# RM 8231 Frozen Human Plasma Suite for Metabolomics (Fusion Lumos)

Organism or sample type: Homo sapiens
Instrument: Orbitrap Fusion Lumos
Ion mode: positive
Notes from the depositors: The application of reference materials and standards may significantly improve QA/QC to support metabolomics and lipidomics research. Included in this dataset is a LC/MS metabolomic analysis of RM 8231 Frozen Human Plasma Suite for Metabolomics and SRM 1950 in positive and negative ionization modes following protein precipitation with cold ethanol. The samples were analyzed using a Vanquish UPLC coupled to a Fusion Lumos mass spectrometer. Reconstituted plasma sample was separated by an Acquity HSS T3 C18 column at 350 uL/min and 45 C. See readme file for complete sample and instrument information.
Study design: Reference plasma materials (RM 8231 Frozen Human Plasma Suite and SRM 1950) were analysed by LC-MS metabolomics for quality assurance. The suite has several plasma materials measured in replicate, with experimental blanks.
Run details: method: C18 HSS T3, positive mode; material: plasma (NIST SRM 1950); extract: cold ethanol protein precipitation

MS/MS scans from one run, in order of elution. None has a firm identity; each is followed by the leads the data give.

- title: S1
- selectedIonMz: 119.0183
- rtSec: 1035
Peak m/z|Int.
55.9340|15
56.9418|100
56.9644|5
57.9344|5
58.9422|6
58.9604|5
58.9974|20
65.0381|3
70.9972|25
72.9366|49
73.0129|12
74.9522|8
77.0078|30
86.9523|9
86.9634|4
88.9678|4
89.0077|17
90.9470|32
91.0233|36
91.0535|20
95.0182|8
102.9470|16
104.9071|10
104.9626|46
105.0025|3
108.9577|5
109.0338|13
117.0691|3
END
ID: Reads as inorganic or metal-containing ion.

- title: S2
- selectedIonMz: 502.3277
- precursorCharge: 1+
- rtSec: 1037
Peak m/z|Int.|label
55.0541|2|
55.9242|3|
67.0539|8|C5H7+
69.0695|2|
71.0726|9|
73.0464|3|
81.0695|7|C6H9+
86.0959|100|C5H12N+
87.0993|22|
91.0569|3|
93.0693|2|
95.0851|6|C7H11+
96.0883|3|
109.1007|3|
124.9992|25|C2H6O4P+
126.0028|2|
149.0441|3|
163.0149|32|C5H8O4P+
164.0184|7|
167.0549|10|
181.0253|7|C5H10O5P+
184.0727|9|C5H15NO4P+
185.0760|3|
239.0939|2|
299.0609|13|
344.9760|4|
443.2549|3|
444.2574|17|
END
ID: Tentative composition C26H49NO6P+.

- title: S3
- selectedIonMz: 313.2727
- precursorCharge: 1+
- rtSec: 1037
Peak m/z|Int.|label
55.0538|12|C4H7+
56.9643|2|
57.0330|30|C3H5O+
57.0694|100|C4H9+
67.0537|12|C5H7+
69.0693|15|C5H9+
71.0849|61|C5H11+
73.0464|2|
81.0691|20|C6H9+
83.0848|17|C6H11+
85.1004|31|C6H13+
89.0589|5|
95.0848|29|C7H11+
97.1004|10|C7H13+
103.0746|4|C5H11O2+
107.0846|2|
109.1003|13|C8H13+
123.1159|6|C9H15+
137.1314|2|
257.2470|6|
266.9977|3|
281.0507|3|
283.0297|11|
284.0307|2|
299.0609|32|
299.1882|3|
300.0605|3|
313.2728|44|precursor
END
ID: Tentatively the lipid MG 16:0 (C19H38O4, [M+H-H2O]+).

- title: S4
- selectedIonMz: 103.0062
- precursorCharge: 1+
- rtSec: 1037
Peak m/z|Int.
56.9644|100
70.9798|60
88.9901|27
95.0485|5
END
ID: Probably not a sample metabolite as such: calcium adduct ion, CaC2H7O2+.

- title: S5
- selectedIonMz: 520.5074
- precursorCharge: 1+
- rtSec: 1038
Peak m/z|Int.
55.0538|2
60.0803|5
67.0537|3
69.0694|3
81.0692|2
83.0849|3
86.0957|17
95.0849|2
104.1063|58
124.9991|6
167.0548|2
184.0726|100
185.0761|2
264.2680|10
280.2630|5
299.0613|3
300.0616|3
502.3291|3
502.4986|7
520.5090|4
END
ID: Fragments with one fitting formula: 104.1063 C5H14NO+, 86.0957 C5H12N+. Possible markers: 104.1063 (choline).

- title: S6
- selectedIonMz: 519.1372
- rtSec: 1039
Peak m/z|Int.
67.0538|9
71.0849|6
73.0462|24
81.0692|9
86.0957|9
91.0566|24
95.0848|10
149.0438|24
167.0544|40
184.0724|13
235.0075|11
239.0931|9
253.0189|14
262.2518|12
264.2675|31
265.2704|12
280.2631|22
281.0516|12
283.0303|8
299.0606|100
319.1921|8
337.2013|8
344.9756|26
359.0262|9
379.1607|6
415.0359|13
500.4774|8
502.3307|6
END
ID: Fragments with one fitting formula: 149.0438 C5H9O5+, 95.0848 C7H11+, 86.0957 C5H12N+, 81.0692 C6H9+, 71.0849 C5H11+, 67.0538 C5H7+.

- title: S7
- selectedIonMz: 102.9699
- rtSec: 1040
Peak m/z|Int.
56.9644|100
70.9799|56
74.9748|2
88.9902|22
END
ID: Reads as inorganic or metal-containing ion.

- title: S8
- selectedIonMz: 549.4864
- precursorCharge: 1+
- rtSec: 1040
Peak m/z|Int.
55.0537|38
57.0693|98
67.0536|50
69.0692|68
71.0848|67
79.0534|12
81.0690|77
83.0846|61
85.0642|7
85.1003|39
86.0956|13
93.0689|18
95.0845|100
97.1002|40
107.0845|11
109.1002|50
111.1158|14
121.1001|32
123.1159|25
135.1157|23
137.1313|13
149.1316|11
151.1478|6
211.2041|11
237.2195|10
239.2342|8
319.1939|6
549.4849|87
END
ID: Fragments with one fitting formula: 149.1316 C11H17+, 137.1313 C10H17+, 135.1157 C10H15+, 123.1159 C9H15+, 121.1001 C9H13+, 111.1158 C8H15+, 109.1002 C8H13+, 107.0845 C8H11+, 97.1002 C7H13+, 95.0845 C7H11+, 93.0689 C7H9+, 86.0956 C5H12N+, 85.1003 C6H13+, 85.0642 C5H9O+, 83.0846 C6H11+, 81.0690 C6H9+, 79.0534 C6H7+, 71.0848 C5H11+, 69.0692 C5H9+, 67.0536 C5H7+, 57.0693 C4H9+, 55.0537 C4H7+.

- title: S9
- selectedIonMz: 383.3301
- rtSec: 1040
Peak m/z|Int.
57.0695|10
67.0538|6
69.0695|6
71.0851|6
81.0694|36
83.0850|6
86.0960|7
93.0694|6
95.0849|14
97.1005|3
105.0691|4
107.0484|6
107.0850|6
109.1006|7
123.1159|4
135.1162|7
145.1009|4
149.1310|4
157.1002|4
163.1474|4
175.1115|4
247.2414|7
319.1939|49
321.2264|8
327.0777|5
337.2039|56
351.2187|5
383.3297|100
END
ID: Fragments with one fitting formula: 163.1474 C12H19+, 157.1002 C12H13+, 149.1310 C11H17+, 135.1162 C10H15+, 123.1159 C9H15+, 109.1006 C8H13+, 107.0850 C8H11+, 107.0484 C7H7O+, 105.0691 C8H9+, 97.1005 C7H13+, 95.0849 C7H11+, 93.0694 C7H9+, 86.0960 C5H12N+, 83.0850 C6H11+, 81.0694 C6H9+, 71.0851 C5H11+, 69.0695 C5H9+, 67.0538 C5H7+, 57.0695 C4H9+.

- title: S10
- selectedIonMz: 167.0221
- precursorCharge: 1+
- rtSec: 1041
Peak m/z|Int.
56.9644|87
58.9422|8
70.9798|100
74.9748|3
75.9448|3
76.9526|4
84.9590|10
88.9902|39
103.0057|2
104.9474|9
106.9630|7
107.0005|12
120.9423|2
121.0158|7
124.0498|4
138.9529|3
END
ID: Reads as inorganic or metal-containing ion.

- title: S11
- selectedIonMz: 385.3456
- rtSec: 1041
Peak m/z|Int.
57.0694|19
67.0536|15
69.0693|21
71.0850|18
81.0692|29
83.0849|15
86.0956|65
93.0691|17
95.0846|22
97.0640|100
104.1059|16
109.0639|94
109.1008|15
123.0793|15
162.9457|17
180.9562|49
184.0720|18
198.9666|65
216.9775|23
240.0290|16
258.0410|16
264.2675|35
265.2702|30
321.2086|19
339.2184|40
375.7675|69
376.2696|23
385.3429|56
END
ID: Fragments with one fitting formula: 123.0793 C8H11O+, 109.1008 C8H13+, 109.0639 C7H9O+, 104.1059 C5H14NO+, 97.0640 C6H9O+, 95.0846 C7H11+, 93.0691 C7H9+, 86.0956 C5H12N+, 83.0849 C6H11+, 81.0692 C6H9+, 71.0850 C5H11+, 69.0693 C5H9+, 67.0536 C5H7+, 57.0694 C4H9+. Possible markers: 104.1059 (choline).

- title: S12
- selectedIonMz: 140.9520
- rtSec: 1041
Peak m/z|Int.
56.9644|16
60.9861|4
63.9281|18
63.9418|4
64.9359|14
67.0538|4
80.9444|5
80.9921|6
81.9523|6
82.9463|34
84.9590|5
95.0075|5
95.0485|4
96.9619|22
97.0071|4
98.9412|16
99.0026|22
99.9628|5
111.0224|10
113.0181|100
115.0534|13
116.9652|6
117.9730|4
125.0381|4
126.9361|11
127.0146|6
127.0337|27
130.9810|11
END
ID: Neutral losses: C2H2O to 98.9412, CO2 to 96.9619.

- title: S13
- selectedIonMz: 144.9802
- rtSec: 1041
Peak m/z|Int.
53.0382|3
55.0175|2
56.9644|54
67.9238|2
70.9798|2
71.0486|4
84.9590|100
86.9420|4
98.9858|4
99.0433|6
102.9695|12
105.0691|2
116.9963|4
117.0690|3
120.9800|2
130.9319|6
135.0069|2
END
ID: Reads as inorganic or metal-containing ion. A better scan would help confirm this.

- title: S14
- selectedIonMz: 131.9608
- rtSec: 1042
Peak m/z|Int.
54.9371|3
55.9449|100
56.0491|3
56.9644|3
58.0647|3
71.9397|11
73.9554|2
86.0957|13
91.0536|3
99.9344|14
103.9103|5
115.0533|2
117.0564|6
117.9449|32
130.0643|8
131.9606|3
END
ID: Reads as inorganic or metal-containing ion. A better scan would help confirm this.

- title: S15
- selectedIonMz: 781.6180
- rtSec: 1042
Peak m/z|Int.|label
57.0697|2|
60.0802|4|C3H10N+
71.0727|3|
81.0694|2|
86.0958|33|C5H12N+
104.1062|5|C5H14NO+
124.9992|9|
146.9810|11|C2H5NaO4P+
184.0727|100|
185.0757|4|
598.5544|15|
722.5453|6|
END
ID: Tentative composition C43H87N2NaO6P+. Another ion of the same compound would help confirm this.

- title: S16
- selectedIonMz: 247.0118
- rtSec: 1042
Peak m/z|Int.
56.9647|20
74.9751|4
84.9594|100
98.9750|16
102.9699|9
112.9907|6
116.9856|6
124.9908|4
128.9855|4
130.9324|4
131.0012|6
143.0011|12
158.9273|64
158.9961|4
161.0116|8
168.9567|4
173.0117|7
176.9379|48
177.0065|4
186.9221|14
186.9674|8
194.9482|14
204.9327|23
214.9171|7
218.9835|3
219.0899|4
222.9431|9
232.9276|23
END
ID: Reads as inorganic or metal-containing ion.

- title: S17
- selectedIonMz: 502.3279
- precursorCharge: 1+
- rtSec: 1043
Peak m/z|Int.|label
55.0540|4|
67.0539|4|C5H7+
69.0695|5|C5H9+
71.0726|10|
73.0465|3|
81.0695|5|C6H9+
83.0851|4|
86.0960|100|C5H12N+
87.0993|6|
95.0850|5|C7H11+
97.1006|3|
104.1065|5|C5H14NO+
109.1008|2|
124.9992|25|C2H6O4P+
149.0441|2|
163.0149|32|C5H8O4P+
164.0182|2|
167.0547|5|
181.0254|7|C5H10O5P+
184.0727|9|C5H15NO4P+
299.0606|5|
300.0618|4|
324.1556|2|
349.1318|3|
350.1353|6|
367.1428|2|
368.1451|3|
445.2682|16|C23H42O6P+ (loss of C3H7N)
END
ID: Tentative composition C26H49NO6P+.

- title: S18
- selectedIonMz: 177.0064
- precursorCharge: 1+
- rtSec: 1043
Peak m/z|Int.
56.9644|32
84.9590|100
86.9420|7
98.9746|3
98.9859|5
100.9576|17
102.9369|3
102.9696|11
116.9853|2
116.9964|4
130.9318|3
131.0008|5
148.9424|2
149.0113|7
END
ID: Reads as inorganic or metal-containing ion.

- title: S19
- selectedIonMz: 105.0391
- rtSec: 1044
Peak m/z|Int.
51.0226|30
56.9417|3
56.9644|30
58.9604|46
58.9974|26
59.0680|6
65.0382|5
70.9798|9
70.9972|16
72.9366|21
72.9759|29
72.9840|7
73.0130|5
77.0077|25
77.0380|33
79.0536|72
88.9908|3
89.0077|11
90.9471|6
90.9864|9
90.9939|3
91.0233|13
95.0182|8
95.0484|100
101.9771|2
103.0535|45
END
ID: Neutral losses: C2H4 to 77.0077, C2H6O to 58.9974.
